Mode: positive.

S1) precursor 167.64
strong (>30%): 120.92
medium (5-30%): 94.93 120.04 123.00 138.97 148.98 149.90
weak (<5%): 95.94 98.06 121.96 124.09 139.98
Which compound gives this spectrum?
Likely inorganic or metal-containing ion. (p = 0.65). Retention time: 539 s.

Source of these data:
Species: Aspergillus flavus + Ralstonia solanacearum
Acquired on: LTQ FT
Treatment: co-culture side-by-side
Strain: GMI1000
Extract: butanol
Title: Peanut Pathogen Interactions
